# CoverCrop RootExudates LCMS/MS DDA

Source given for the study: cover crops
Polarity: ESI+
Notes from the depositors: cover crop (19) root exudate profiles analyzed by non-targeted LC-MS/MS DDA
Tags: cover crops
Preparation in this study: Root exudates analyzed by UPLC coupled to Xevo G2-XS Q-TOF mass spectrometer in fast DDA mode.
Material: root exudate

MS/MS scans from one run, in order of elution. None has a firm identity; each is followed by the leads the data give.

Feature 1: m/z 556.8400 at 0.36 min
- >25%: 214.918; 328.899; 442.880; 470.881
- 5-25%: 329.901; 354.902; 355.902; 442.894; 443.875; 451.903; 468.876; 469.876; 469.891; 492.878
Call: Reads as inorganic or metal-containing ion.

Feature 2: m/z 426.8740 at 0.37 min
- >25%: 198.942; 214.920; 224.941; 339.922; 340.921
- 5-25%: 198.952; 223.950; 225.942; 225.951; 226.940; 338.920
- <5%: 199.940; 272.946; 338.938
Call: Reads as inorganic or metal-containing ion.

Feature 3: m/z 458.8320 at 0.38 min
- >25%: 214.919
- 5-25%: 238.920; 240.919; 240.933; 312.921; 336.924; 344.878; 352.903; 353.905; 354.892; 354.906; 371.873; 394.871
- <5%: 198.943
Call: Reads as inorganic or metal-containing ion.

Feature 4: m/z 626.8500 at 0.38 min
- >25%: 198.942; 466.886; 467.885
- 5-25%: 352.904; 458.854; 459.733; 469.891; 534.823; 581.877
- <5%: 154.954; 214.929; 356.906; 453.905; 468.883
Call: Reads as inorganic or metal-containing ion. This scan alone may not settle the call.

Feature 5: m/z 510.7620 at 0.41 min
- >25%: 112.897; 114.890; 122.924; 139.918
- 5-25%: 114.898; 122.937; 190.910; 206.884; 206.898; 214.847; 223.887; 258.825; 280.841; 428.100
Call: Reads as inorganic or metal-containing ion.

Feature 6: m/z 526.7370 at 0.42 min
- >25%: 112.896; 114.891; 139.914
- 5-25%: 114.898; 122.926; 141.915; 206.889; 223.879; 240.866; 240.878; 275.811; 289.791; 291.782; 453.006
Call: Reads as inorganic or metal-containing ion.

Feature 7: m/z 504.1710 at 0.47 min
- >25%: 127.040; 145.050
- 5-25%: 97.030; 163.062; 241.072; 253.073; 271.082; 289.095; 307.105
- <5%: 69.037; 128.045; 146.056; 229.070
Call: Assigned ions: 163.062 C6H11O5+, 145.050 C6H9O4+, 127.040 C6H7O3+, 97.030 C5H5O2+. Best ion formula, uncertain: C21H30NO13+.

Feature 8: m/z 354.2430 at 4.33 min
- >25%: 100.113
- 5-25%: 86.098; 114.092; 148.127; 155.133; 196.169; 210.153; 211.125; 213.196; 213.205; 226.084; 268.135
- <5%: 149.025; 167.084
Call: Fragment formulas: 114.092 C6H12NO+, 100.113 C6H14N+, 86.098 C5H12N+. Best ion formula, uncertain: C23H32NO2+.
Structure candidates for C23H31NO2 [M+H]+, most likely first: Proadifen, CCCC(C(=O)OCCN(CC)CC)(c1ccccc1)c1ccccc1, p=0.24 | CCN(CC)CCOC(=O)C1(c2cccc3ccccc23)CCCCC1, p=0.03 | something else, p=0.73
